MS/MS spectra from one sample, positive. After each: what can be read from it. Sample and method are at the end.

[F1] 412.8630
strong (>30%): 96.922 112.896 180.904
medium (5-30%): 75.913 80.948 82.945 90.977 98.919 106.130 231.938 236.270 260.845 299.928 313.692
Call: Reads as inorganic or metal-containing ion. (p = 0.65). Retention time: 0.3 min.

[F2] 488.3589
strong (>30%): 57.070 [C4H9+ from *C(C)(C)C] 89.060 121.065 [C8H9O+] 133.086 165.091 [C10H13O2+] 277.216 359.207 [C18H31O7+ from *c1ccc(OCCOCCOCCOCCOCCOCCO)cc1]
medium (5-30%): 87.044 [C4H7O2+] 93.070 [C7H9+] 147.081 [C10H11O+] 177.113 209.118 [C12H17O3+] 233.191 [C16H25O+ from *CCOc1ccc(C(C)(C)CC(C)(C)C)cc1] 471.333 [C26H47O7+ loss of NH3]
weak (<5%): 135.081 177.127 271.155 [C14H23O5+] 278.220 315.181 [C16H27O6+] 321.243
Call: [M+NH4]+ of C26H46O7, probably CC(C)(C)CC(C)(C)c1ccc(OCCOCCOCCOCCOCCOCCO)cc1. Likely class: Benzene and substituted derivatives. (p = 0.78). Retention time: 6.5 min.
Chance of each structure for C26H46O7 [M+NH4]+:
CC(C)(C)CC(C)(C)c1ccc(OCCOCCOCCOCCOCCOCCO)cc1, p=0.78
none of these, p=0.22

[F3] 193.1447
strong (>30%): 193.144 [precursor]
medium (5-30%): 56.050 [C3H6N+] 58.066 [C3H8N+] 90.946 124.087 [C6H10N3+ loss of C4H7N] 135.044 139.110 153.125 166.134 [C9H16N3+ loss of HCN]
Call: Tentative composition C10H17N4+. This ion alone may not settle the call. (p = 0.86). Retention time: 9.3 min.

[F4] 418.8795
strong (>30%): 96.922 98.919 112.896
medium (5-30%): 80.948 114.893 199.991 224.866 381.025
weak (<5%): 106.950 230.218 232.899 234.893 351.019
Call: Reads as inorganic or metal-containing ion. (p = 0.80). Retention time: 0.2 min.

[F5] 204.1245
strong (>30%): 83.060 [C4H7N2+] 115.964 124.087 [C6H10N3+ loss of C4H4N2] 133.975 148.087 [C8H10N3+ loss of C2H4N2] 165.114 [C8H13N4+ loss of C2HN]
medium (5-30%): 58.066 [C3H8N+] 59.061 [C2H7N2+] 80.948 107.060 [C6H7N2+ loss of C4H7N3] 113.964 165.991 166.097 184.002 189.113 190.097
weak (<5%): 114.966 116.972 123.044 125.072 131.975 132.975 156.991 163.099 164.119
Call: Tentative composition C10H14N5+. This spectrum alone may not be enough to confirm it. (p = 0.75). Retention time: 11.8 min.

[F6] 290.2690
strong (>30%): 242.248 [C15H32NO+ loss of CH4O2] 290.269 [precursor]
medium (5-30%): 56.050 [C3H6N+] 74.060 [C3H8NO+] 88.076 [C4H10NO+] 122.081 [C4H12NO3+]
weak (<5%): 57.070 [C4H9+] 58.066 [C3H8N+] 63.032 71.086 [C5H11+] 86.060 243.252
Call: Likely formula C16H35NO3 ([M+H]+, ion C16H36NO3+). Likely class: Organonitrogen compounds. (p = 0.90). Retention time: 5.0 min.
Chance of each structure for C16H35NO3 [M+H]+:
N,N-bis(2-hydroxyethyl)dodecan-1-amine oxide, CCCCCCCCCCCC[N+]([O-])(CCO)CCO, p=0.49
none of these, p=0.51

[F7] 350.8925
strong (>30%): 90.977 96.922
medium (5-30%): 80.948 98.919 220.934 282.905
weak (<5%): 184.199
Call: Reads as inorganic or metal-containing ion. (p = 0.80). Retention time: 0.2 min.

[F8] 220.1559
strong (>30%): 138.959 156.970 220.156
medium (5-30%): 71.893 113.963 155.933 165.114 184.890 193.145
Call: Tentative composition C11H18N5+. This ion alone may not settle the call. Much of the strong signal is not assigned to this ion. Retention time: 8.9 min.

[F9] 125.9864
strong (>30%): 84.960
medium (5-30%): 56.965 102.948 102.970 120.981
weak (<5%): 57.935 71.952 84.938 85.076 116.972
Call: Reads as inorganic or metal-containing ion. (p = 0.80). Retention time: 5.5 min.

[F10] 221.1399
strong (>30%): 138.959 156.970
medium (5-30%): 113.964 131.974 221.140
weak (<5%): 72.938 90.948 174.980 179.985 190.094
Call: Reads as inorganic or metal-containing ion. (p = 0.80). Retention time: 8.9 min.

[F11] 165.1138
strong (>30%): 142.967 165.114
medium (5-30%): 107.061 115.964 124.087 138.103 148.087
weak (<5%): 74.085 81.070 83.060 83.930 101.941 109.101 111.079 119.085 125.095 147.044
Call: Tentative composition C8H13N4+. Much of the strong signal is not assigned to this ion. Retention time: 5.9 min.

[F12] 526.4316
strong (>30%): 89.060 133.086
medium (5-30%): 57.070 [C4H9+] 63.987 71.086 [C5H11+] 85.101 [C6H13+] 117.092 [C6H13O2+] 147.008 178.098 399.818 449.987
Call: [M+NH4]+ of C27H56O8; a weak lead is CCCCCCCCCCCCCOCCOCCOCCOCCOCCOCCOCCO or something close to it. Likely class: Organooxygen compounds. (p = 0.67). Retention time: 7.5 min.
Chance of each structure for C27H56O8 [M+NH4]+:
CCCCCCCCCCCCCOCCOCCOCCOCCOCCOCCOCCO, p=0.67
CC(C)CCCCCCCCCCOCCOCCOCCOCCOCCOCCOCCO, p=0.04
none of these, p=0.29

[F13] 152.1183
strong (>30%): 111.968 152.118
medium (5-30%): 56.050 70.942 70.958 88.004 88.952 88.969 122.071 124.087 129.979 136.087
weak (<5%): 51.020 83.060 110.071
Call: Tentative composition C8H14N3+. This spectrum alone may not be enough to confirm it. Retention time: 7.8 min.

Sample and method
Organism: Mus musculus
MS platform: Q Exactive
Preparation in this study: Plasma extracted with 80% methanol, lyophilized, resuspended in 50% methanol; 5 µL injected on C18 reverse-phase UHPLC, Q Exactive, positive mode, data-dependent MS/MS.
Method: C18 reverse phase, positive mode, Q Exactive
Setting: normal light:dark cycle
Latitude and longitude as deposited: 40.10 N, 107.25 W
Strain: C57BL/6N
Social defeat: no (home cage control)
Time: day 64
Material: blood plasma
Treatment: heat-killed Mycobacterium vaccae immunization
Project: ONR Primary - plasma
